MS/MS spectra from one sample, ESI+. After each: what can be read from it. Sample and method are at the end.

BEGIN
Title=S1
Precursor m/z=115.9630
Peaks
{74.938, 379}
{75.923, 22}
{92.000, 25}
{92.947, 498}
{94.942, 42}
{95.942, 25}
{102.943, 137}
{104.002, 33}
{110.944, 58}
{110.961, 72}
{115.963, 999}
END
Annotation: Reads as inorganic or metal-containing ion. Observed at 881 s.

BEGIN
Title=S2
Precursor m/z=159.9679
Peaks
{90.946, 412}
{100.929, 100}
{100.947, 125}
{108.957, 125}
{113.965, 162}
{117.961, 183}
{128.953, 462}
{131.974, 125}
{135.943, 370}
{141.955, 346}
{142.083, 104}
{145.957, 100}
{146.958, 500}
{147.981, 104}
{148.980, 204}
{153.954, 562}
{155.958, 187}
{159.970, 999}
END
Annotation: Reads as inorganic or metal-containing ion. Observed at 890 s.

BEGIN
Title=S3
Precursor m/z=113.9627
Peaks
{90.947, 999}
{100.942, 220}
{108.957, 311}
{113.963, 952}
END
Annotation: Reads as iron adduct ion (FeC2H4NO+). A better scan would help confirm this. Observed at 895 s.

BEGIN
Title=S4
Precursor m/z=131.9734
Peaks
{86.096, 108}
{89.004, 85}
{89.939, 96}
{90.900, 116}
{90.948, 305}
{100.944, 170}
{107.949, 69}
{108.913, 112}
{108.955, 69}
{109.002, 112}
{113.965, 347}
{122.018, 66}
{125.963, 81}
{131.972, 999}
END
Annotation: Reads as inorganic or metal-containing ion. Observed at 891 s.

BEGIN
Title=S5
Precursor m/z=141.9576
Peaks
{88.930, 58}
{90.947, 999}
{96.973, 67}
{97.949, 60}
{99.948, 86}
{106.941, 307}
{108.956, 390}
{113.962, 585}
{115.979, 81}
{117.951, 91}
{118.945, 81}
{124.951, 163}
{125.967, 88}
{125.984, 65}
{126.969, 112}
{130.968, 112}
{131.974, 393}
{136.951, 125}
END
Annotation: Reads as inorganic or metal-containing ion. Observed at 893 s.

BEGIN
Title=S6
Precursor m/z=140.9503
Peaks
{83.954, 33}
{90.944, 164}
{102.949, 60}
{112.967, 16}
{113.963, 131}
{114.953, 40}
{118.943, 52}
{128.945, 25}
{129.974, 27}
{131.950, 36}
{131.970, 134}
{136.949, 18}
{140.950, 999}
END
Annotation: Reads as inorganic or metal-containing ion. A better scan would help confirm this. Observed at 885 s.

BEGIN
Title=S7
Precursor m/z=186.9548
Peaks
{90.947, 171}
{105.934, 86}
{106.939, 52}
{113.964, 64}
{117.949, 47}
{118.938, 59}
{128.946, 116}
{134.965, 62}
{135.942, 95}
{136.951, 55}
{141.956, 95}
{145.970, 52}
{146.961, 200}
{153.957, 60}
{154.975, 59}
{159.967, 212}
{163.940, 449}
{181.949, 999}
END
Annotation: Reads as inorganic or metal-containing ion. Observed at 892 s.

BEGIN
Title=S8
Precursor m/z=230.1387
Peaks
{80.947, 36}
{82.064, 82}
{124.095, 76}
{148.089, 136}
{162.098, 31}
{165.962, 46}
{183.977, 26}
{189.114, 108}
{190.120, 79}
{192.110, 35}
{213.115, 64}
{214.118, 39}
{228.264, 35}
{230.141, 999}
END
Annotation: Ion formula C12H16N5+; adduct and structure open. A better scan would help confirm this. Observed at 878 s.

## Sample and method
Organism or sample type: Citrus sinensis
Acquired on: maXis 4G
This injection: extract: ethanol (100%); material: leaf
Dataset: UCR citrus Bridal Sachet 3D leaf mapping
Keywords: citrus, orange, HLB, greening, leaf
